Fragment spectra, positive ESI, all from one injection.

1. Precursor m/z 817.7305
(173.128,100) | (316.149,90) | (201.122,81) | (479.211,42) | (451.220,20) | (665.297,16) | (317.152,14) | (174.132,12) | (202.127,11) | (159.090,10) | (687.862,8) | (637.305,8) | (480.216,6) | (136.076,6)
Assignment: Fragments with one fitting formula: 173.128 C8H17N2O2+, 136.076 C8H10NO+. Retention 290 s.

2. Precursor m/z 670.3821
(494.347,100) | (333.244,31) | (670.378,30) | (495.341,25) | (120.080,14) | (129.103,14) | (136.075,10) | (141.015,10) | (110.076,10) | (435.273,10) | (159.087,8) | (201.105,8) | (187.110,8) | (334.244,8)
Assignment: Ion formula probably C34H56NO12+. This scan alone may not settle the call. Confidence 0.70. Retention 324 s.
Candidates for C34H55NO12 [M+H]+, with the chance of each: 14% C[N+](C)(C)CC(CC(=O)[O-])OC(=O)CCCCCCCCCCCCCCc1cc(O)cc(OC2OC(C(=O)O)C(O)C(O)C2O)c1 (in silico); 86% none of these
Peak formulas, by exact mass: 136.075 C8H10NO+; 333.244 C24H31N+•; 435.273 C25H39O6+; 494.347 C28H48NO6+; 670.378 C34H56NO12+ precursor

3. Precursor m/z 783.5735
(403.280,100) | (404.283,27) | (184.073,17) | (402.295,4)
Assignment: Likely the lipid MG 20:3 (C23H40O4, [2M+Na]+). Another ion of the same compound would help confirm this. Confidence 0.72. Retention 484 s.
Peak formulas, by exact mass: 184.073 C9H12O4+•; 403.280 C23H40NaO4+

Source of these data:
Organism: Mus musculus
Instrument: maXis
Preparation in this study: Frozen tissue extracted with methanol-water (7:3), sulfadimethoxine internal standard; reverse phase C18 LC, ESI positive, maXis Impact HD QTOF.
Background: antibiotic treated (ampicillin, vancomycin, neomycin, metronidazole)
Material: caecum
Treatment: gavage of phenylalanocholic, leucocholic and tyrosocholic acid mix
Extract: methanol-water (7:3)
Method: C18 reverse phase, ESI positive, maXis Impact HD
Health: healthy
Dataset: Antibiotic Mice All Tissue
Keywords: Antibiotics, Bile Acids, Mice tissue
